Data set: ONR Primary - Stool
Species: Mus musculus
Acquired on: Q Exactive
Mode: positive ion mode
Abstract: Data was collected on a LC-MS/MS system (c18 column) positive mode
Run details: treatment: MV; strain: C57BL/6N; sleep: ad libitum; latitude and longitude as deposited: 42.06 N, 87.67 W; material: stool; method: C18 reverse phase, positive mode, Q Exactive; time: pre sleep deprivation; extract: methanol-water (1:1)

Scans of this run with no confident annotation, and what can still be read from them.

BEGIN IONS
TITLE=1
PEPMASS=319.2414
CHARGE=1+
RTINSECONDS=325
81.0700 7 C6H9+
93.0698 3 C7H9+
95.0855 8 C7H11+
105.0700 2 C8H9+
107.0853 2 C8H11+
119.0854 6 C9H11+
131.0855 2 C10H11+
155.0855 3 C12H11+
169.1011 3 C13H13+
171.1171 8 C13H15+
183.1166 3 C14H15+
195.1168 3 C15H15+
209.1324 11 C16H17+
211.1482 9 C16H19+
223.1477 7 C17H19+ (loss of C7H12)
225.1641 8 C17H21+ (loss of C7H10)
227.1795 3 C17H23+ (loss of C7H8)
237.1641 5 C18H21+ (loss of C6H10)
249.1635 2 C19H21+ (loss of C5H10)
263.1789 9 C20H23+ (loss of C4H8)
277.1959 4 C21H25+ (loss of C3H6)
319.2418 100 precursor
END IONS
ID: Ion formula probably C24H31+.

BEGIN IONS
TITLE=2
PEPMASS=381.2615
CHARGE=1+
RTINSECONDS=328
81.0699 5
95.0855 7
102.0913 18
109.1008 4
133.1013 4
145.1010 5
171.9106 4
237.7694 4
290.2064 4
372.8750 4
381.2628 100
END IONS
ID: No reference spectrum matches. Formula: undetermined. By mass alone: 145.1010 C11H13+, 133.1013 C10H13+, 109.1008 C8H13+, 102.0913 C5H12NO+, 95.0855 C7H11+, 81.0699 C6H9+.

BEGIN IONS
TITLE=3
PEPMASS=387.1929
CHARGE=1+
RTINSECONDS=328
57.0704 8 C4H9+
71.0494 11 C4H7O+
83.0492 17 C5H7O+
101.0596 8 C5H9O2+
115.0865 7 C5H11N2O+
175.0154 70
227.0464 5
231.0780 9
275.0676 16 C13H11N2O5+
331.1301 100 C17H19N2O5+ (loss of C4H8)
332.1341 5
387.1936 10 precursor
END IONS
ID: Ion formula probably C21H27N2O5+.

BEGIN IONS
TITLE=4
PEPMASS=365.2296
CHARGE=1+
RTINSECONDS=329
67.0543 8 C5H7+
69.0653 4
69.0704 7 C5H9+
98.9844 7
119.0853 6 C9H11+
135.8555 6
155.0107 21
159.1175 7 C12H15+
173.1325 8 C13H17+
189.1636 7 C14H21+
217.9149 6
218.2446 5
347.2201 31 C19H32NaO4+ (loss of H2O)
348.2235 8
365.2301 100 precursor
END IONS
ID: Ion formula probably C19H34NaO5+. This scan alone may not settle the call.

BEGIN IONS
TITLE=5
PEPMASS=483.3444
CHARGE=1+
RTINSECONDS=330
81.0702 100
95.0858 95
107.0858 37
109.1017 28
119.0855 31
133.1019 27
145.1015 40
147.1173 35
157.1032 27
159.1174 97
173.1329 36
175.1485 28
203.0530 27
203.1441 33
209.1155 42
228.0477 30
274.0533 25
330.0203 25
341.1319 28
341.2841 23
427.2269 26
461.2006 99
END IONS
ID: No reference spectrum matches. Formula: undetermined. By mass alone: 173.1329 C13H17+, 159.1174 C12H15+, 147.1173 C11H15+, 145.1015 C11H13+, 133.1019 C10H13+, 119.0855 C9H11+, 109.1017 C8H13+, 107.0858 C8H11+, 95.0858 C7H11+, 81.0702 C6H9+.

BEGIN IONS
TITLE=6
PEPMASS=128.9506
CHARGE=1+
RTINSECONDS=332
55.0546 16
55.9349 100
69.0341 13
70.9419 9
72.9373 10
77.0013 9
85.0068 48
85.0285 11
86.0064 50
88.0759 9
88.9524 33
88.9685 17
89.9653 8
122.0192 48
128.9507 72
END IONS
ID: Likely inorganic or metal-containing ion.

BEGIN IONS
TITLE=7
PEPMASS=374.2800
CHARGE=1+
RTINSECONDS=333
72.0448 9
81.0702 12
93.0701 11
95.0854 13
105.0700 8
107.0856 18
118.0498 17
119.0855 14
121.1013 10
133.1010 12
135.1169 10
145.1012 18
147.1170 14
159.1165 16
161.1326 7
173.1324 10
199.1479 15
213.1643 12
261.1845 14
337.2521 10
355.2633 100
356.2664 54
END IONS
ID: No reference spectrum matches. Formula: undetermined. By mass alone: 173.1324 C13H17+, 161.1326 C12H17+, 159.1165 C12H15+, 147.1170 C11H15+, 145.1012 C11H13+, 135.1169 C10H15+, 133.1010 C10H13+, 121.1013 C9H13+, 119.0855 C9H11+, 118.0498 C4H8NO3+, 107.0856 C8H11+, 105.0700 C8H9+, 95.0854 C7H11+, 93.0701 C7H9+, 81.0702 C6H9+, 72.0448 C3H6NO+.

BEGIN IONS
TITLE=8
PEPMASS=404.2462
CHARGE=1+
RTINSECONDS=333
67.0545 11 C5H7+
69.0702 6 C5H9+
81.0700 20 C6H9+
83.0855 7 C6H11+
93.0700 5 C7H9+
95.0855 25 C7H11+
97.1011 8 C7H13+
107.0852 3
109.1011 11 C8H13+
121.1011 7 C9H13+
123.1166 3
126.0220 32 C2H8NO3S+
135.1168 7 C10H15+
149.0965 6 C10H13O+
279.2314 100 C18H31O2+
280.2350 7
404.2423 10 precursor
END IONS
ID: A weak lead: FA 18:2;O amide of taurine, C20H37NO5S, [M+H]+.

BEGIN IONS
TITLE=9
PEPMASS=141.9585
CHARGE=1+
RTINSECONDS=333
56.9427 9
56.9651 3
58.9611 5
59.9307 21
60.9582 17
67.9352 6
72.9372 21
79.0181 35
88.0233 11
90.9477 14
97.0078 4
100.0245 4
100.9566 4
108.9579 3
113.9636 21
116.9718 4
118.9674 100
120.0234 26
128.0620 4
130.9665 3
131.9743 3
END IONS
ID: Likely inorganic or metal-containing ion.

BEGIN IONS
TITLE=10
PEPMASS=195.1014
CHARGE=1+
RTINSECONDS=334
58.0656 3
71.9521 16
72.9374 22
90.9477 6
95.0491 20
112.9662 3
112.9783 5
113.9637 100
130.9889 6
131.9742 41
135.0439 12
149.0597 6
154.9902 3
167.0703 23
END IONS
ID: Ion C11H15O3+, likely [M+H]+ of C11H14O3; structure open. Much of the strong signal is not assigned to this ion.

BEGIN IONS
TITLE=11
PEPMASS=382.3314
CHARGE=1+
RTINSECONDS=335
81.0700 48 C6H9+
93.0697 23 C7H9+
95.0858 39 C7H11+
101.0598 36 C5H9O2+
102.0914 53 C5H12NO+
104.1068 32 C5H14NO+
105.0698 32 C8H9+
107.0855 29 C8H11+
109.1016 26 C8H13+
119.0853 27 C9H11+
121.1012 28 C9H13+
133.1012 27 C10H13+
145.1012 33 C11H13+
147.1167 41 C11H15+
159.1170 62 C12H15+
161.1328 44 C12H17+
175.1481 25 C13H19+
185.1327 26 C14H17+
199.1484 35 C15H19+
213.1636 40
337.2520 40
382.3323 100 precursor
END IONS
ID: The ion is C23H44NO3+. Class: Fatty Acyls. This scan alone may not settle the call.

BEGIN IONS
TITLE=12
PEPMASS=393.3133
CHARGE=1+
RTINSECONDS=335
81.0699 12 C6H9+
95.0856 41 C7H11+
99.0807 16 C6H11O+
109.1014 15 C8H13+
119.0856 12 C9H11+
121.1008 12 C9H13+
126.0527 16
135.1169 11 C10H15+
145.1012 12 C11H13+
149.1331 25 C11H17+
159.1161 11 C12H15+
173.1321 14 C13H17+
187.1480 69 C14H19+
189.1643 14 C14H21+
199.1471 11
203.1427 13 C14H19O+
203.1804 13 C15H23+
243.1750 14 C17H23O+
290.2456 28
335.3040 39
375.3066 13
393.3141 100 precursor
END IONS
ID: Ion formula probably C28H41O+. Another ion of the same compound would help confirm this.

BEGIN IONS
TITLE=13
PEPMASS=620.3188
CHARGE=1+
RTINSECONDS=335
230.0423 100 C5H13NO7P+
413.2680 13
620.3225 17 precursor
END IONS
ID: Ion formula probably C29H51NO11P+. Another ion of the same compound would help confirm this.

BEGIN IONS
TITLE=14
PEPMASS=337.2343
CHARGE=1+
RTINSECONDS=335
81.0703 19 C6H9+
93.0702 20 C7H9+
95.0856 29 C7H11+
109.1015 19 C8H13+
121.1016 21 C9H13+
123.0803 33 C8H11O+
133.1015 22 C10H13+
145.1016 19 C11H13+
159.1165 60 C12H15+
161.1328 23 C12H17+
173.1328 27 C13H17+
185.1333 23 C14H17+
209.1321 57
213.1642 31 C16H21+
223.1477 30
225.1646 22
227.1432 34
227.1792 32 C17H23+
237.1650 19
241.1574 28
263.1800 19
319.2419 100
END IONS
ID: Ion C18H34NaO4+, likely [M+Na]+ of C18H34O4; structure open. Another ion of the same compound would help confirm this.

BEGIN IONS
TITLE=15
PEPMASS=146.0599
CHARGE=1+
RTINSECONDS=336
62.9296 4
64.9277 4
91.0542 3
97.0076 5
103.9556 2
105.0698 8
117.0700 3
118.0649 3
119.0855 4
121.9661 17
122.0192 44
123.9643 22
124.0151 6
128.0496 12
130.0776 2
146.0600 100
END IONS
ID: The ion is C9H8NO+.
